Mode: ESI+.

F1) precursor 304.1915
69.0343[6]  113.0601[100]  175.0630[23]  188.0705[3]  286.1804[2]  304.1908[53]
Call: Ion formula probably C18H26NO3+. This ion alone may not settle the call. Estimated probability 0.68. Eluted at 4.4 min.
Assigned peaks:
  304.1908 precursor
  175.0630 C10H9NO2+•
  113.0601 C6H9O2+ (loss of C12H17NO)
  69.0343 C4H5O+

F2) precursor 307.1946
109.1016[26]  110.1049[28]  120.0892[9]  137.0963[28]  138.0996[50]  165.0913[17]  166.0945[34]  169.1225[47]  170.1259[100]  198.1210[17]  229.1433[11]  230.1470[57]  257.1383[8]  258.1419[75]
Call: Ion formula C14H28NO6+; adduct and structure open. The selected precursor is its M+1 isotope peak. Eluted at 3.3 min.

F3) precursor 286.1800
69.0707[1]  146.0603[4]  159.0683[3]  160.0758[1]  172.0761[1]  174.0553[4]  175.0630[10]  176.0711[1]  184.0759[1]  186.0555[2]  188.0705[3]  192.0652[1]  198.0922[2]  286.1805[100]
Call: Tentatively 1-hydroxy-2-(non-1-en-1-yl)quinolin-4-one, CCCCCCCC=Cc1cc(=O)c2ccccc2n1O (C18H23NO2, [M+H]+). Estimated probability 0.57. Eluted at 4.2 min.
Candidates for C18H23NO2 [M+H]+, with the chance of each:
  1-hydroxy-2-(non-1-en-1-yl)quinolin-4-one, CCCCCCCC=Cc1cc(=O)c2ccccc2n1O: 57%
  CCCCCC=CCc1c(C)c(O)c2ccccc2[n+]1[O-]: 13%
  other: 30%
Assigned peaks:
  286.1805 precursor
  198.0922 C13H12NO+ (loss of C5H12O)
  188.0705 C11H10NO2+ (loss of C7H14)
  186.0555 C11H8NO2+ (loss of C7H16)
  184.0759 C12H10NO+ (loss of C6H14O)
  176.0711 C10H10NO2+ (loss of C8H14)
  175.0630 C10H9NO2+•
  174.0553 C10H8NO2+ (loss of C8H16)
  172.0761 C11H10NO+ (loss of C7H14O)
  160.0758 C10H10NO+ (loss of C8H14O)
  159.0683 C10H9NO+•
  146.0603 C9H8NO+ (loss of C9H16O)
  69.0707 C5H9+

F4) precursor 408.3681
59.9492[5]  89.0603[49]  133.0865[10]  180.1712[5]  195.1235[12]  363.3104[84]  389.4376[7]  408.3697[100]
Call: [M+NH4]+ of C22H46O5; a weak lead is 2-[2-[2-(2-tetradecoxyethoxy)ethoxy]ethoxy]ethanol, CCCCCCCCCCCCCCOCCOCCOCCOCCO or something close to it. Estimated probability 0.68. Eluted at 5.5 min.
Candidates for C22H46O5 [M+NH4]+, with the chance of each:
  2-[2-[2-(2-tetradecoxyethoxy)ethoxy]ethoxy]ethanol, CCCCCCCCCCCCCCOCCOCCOCCOCCO: 68%
  other: 32%
Assigned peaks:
  408.3697 precursor
  363.3104 C20H43O5+ (loss of C2H7N)
  195.1235 C8H19O5+

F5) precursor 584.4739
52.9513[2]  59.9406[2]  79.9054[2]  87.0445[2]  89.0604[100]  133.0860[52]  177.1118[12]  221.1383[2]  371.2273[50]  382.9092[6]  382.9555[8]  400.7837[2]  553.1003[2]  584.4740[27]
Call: [M+NH4]+ of C30H62O9; a weak lead is CCCCCCCCCCCCCCOCCOCCOCCOCCOCCOCCOCCOCCO or something close to it. Class: Organooxygen compounds. Estimated probability 0.60. Eluted at 6.0 min.
Candidates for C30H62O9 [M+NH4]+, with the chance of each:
  CCCCCCCCCCCCCCOCCOCCOCCOCCOCCOCCOCCOCCO: 60%
  other: 40%
Assigned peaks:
  584.4740 precursor
  371.2273 C16H35O9+
  177.1118 C8H17O4+
  133.0860 C6H13O3+
  89.0604 C4H9O2+

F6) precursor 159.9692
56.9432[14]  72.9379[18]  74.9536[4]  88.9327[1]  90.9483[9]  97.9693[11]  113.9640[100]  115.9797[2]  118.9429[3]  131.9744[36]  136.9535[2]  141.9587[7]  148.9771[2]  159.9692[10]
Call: Reads as inorganic or metal-containing ion. Estimated probability 0.80. Eluted at 9.0 min.

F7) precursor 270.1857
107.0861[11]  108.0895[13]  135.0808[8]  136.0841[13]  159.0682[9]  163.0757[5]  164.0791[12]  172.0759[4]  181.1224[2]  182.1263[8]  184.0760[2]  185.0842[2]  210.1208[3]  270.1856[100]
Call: By mass alone: 135.0808 C9H11O+, 107.0861 C8H11+. Eluted at 3.7 min.

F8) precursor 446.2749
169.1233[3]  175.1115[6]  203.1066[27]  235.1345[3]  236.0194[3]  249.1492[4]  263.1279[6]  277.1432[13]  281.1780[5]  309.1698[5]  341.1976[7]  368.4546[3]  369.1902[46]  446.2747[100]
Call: Formula candidates: C22H40NO8+ (score 0.41, explains 55%). Eluted at 4.1 min.

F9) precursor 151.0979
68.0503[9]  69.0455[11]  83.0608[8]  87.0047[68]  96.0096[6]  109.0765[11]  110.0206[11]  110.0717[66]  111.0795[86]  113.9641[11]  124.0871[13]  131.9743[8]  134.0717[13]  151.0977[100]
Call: Ion formula probably C7H11N4+. Estimated probability 0.88. Eluted at 6.6 min.
Assigned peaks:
  151.0977 precursor
  134.0717 C7H8N3+ (loss of NH3)
  124.0871 C6H10N3+ (loss of HCN)
  110.0717 C5H8N3+ (loss of C2H3N)
  109.0765 C6H9N2+ (loss of CH2N2)
  83.0608 C4H7N2+ (loss of C3H4N2)
  69.0455 C3H5N2+ (loss of C4H6N2)
  68.0503 C4H6N+ (loss of C3H5N3)

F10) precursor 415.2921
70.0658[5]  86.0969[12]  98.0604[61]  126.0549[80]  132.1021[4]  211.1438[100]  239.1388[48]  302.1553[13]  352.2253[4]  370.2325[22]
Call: By mass alone: 126.0549 C6H8NO2+, 98.0604 C5H8NO+, 86.0969 C5H12N+. Eluted at 2.1 min.

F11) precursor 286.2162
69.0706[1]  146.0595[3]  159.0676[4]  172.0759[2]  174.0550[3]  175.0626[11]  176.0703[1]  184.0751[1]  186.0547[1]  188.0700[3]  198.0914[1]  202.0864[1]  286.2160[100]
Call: Likely formula C19H27NO ([M+H]+, ion C19H28NO+). Eluted at 4.1 min.

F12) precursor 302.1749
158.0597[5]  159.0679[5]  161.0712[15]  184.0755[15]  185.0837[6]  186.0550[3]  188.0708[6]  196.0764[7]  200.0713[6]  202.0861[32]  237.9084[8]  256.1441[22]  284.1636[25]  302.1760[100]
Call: Neutral losses: H2O to 284.1636. By mass alone: 158.0597 C10H8NO+. Eluted at 2.8 min.

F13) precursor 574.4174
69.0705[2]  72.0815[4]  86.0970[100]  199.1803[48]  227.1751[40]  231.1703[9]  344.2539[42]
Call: By mass alone: 86.0970 C5H12N+. Often a marker: 86.0970 (leucine or isoleucine immonium); isomers are possible. Eluted at 1.5 min.

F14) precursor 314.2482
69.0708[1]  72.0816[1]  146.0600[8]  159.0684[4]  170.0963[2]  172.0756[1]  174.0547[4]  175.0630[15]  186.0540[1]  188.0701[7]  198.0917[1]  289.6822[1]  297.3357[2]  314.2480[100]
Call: By mass alone: 170.0963 C12H12N+. Eluted at 4.7 min.

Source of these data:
Source: Pseudomonas aeruginosa
Mass spectrometer: Q Exactive Focus
Preparation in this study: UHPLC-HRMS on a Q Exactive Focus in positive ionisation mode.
Run details: strain: PA14; genotype: wild type; method: UHPLC-HRMS Q Exactive Focus positive mode
Project: PA M1 PA14 dataset workshop material
